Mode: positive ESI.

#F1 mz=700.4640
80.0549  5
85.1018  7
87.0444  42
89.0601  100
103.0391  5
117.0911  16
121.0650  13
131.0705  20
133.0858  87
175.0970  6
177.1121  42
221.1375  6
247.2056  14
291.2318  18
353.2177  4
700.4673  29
Fragments with one fitting formula: 103.0391 C4H7O3+, 89.0601 C4H9O2+, 87.0444 C4H7O2+, 85.1018 C6H13+. No formula scored well. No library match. It comes off at 437 s.

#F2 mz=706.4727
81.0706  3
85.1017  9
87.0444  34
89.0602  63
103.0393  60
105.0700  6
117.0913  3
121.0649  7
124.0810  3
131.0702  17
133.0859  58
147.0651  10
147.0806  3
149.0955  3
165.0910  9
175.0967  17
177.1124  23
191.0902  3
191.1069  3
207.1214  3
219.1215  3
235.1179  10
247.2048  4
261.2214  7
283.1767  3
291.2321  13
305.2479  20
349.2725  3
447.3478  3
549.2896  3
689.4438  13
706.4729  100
Fragments with one fitting formula: 105.0700 C8H9+, 103.0393 C4H7O3+, 89.0602 C4H9O2+, 87.0444 C4H7O2+, 85.1017 C6H13+. No formula scored well. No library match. It comes off at 438 s.

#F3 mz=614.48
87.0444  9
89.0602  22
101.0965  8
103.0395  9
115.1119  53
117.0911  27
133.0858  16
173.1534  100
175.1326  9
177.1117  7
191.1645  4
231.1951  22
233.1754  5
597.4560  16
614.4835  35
Fragments with one fitting formula: 103.0395 C4H7O3+, 89.0602 C4H9O2+, 87.0444 C4H7O2+. No formula scored well. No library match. It comes off at 438 s.

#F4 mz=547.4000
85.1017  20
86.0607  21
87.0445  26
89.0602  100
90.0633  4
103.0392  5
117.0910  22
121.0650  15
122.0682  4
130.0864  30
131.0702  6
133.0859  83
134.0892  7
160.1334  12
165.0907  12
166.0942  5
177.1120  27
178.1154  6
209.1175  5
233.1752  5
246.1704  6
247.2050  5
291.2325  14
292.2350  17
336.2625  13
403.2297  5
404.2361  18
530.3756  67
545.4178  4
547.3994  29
Best ion formula, uncertain: C29H56NO8+. What was isolated is the M+1 isotope of that ion. Estimated probability 0.58. It comes off at 439 s.

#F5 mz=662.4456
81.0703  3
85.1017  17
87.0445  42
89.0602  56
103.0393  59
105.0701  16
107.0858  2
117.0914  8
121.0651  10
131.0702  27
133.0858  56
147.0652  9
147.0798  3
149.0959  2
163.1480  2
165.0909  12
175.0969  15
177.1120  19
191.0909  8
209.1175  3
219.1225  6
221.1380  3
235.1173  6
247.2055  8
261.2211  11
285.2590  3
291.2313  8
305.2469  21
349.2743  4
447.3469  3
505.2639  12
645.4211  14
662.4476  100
Fragments with one fitting formula: 105.0701 C8H9+, 103.0393 C4H7O3+, 89.0602 C4H9O2+, 87.0445 C4H7O2+, 85.1017 C6H13+. No formula scored well. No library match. It comes off at 439 s.

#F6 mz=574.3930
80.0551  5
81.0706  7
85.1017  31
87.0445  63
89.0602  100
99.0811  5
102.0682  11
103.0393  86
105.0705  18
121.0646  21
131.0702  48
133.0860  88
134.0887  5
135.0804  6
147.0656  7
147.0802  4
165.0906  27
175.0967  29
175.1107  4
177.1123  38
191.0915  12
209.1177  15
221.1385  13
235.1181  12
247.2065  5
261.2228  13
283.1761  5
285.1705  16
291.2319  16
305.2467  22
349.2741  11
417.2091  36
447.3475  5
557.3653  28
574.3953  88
Fragments with one fitting formula: 105.0705 C8H9+, 103.0393 C4H7O3+, 89.0602 C4H9O2+, 87.0445 C4H7O2+, 85.1017 C6H13+, 81.0706 C6H9+. No formula scored well. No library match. It comes off at 441 s.

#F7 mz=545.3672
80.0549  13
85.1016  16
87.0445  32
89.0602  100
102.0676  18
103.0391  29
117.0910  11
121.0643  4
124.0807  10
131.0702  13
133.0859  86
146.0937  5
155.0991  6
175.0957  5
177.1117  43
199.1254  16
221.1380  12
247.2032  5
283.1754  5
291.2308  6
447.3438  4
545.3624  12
Fragments with one fitting formula: 103.0391 C4H7O3+, 89.0602 C4H9O2+, 87.0445 C4H7O2+, 85.1016 C6H13+. No formula scored well. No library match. It comes off at 441 s.

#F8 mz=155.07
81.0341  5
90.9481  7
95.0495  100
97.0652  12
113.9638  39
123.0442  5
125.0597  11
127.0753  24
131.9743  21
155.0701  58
No formula scored well. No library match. It comes off at 441 s.

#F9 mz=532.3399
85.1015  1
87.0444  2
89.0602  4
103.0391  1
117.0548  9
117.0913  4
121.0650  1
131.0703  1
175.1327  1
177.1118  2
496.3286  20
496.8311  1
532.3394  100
Fragments with one fitting formula: 117.0548 C5H9O3+, 103.0391 C4H7O3+, 89.0602 C4H9O2+, 87.0444 C4H7O2+, 85.1015 C6H13+. No formula scored well. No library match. It comes off at 443 s.

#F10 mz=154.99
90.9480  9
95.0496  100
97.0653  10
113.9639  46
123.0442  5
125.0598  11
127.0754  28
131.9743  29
Likely iron adduct ion: FeC4H7N2O+. Estimated probability 0.90. It comes off at 443 s.

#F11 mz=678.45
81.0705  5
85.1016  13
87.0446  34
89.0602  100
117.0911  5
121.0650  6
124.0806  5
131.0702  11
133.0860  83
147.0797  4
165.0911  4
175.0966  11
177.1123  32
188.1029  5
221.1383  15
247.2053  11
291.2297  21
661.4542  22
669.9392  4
Fragments with one fitting formula: 89.0602 C4H9O2+, 87.0446 C4H7O2+, 85.1016 C6H13+. No formula scored well. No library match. It comes off at 446 s.

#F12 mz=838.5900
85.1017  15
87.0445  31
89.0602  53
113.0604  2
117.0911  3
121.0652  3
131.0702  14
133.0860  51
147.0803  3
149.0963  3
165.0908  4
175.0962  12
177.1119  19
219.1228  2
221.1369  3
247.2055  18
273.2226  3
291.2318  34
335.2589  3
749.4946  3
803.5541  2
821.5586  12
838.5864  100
Fragments with one fitting formula: 89.0602 C4H9O2+, 87.0445 C4H7O2+, 85.1017 C6H13+. No formula scored well. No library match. It comes off at 446 s.

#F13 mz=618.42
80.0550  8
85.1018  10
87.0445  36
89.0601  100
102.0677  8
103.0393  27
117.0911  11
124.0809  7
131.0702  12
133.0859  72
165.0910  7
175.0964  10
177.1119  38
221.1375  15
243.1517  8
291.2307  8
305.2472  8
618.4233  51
Fragments with one fitting formula: 103.0393 C4H7O3+, 89.0601 C4H9O2+, 87.0445 C4H7O2+, 85.1018 C6H13+. No formula scored well. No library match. It comes off at 447 s.

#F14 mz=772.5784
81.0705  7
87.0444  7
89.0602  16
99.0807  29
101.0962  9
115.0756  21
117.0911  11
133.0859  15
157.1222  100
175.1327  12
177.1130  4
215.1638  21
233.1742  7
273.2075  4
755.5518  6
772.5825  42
Fragments with one fitting formula: 89.0602 C4H9O2+, 87.0444 C4H7O2+, 81.0705 C6H9+. No formula scored well. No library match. It comes off at 448 s.

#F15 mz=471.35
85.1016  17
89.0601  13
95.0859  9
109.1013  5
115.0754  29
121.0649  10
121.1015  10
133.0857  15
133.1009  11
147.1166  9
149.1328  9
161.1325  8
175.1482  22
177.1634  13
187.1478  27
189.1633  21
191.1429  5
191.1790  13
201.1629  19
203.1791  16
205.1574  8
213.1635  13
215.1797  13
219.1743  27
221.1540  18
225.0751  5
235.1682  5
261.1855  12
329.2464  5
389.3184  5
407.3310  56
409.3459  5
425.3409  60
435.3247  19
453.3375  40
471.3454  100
Fragments with one fitting formula: 161.1325 C12H17+, 149.1328 C11H17+, 147.1166 C11H15+, 133.1009 C10H13+, 121.1015 C9H13+, 109.1013 C8H13+, 95.0859 C7H11+, 89.0601 C4H9O2+, 85.1016 C6H13+. No formula scored well. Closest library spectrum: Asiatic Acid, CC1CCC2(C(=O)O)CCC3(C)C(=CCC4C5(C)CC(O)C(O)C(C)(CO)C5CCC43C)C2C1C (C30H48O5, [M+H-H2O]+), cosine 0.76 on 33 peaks; too weak to name it. It comes off at 448 s.

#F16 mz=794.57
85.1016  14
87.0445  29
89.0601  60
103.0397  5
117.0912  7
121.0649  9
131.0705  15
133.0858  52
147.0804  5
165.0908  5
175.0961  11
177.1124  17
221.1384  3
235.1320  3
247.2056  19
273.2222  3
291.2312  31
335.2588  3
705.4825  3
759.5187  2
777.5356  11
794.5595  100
Fragments with one fitting formula: 103.0397 C4H7O3+, 89.0601 C4H9O2+, 87.0445 C4H7O2+, 85.1016 C6H13+. No formula scored well. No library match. It comes off at 448 s.

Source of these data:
Organism: Homo sapiens
Mass spectrometer: Q Exactive
Sample metadata: material: feces; method: Q Exactive
Project: AMG SeedGrant
Keywords: fecal, American gut, uk gut
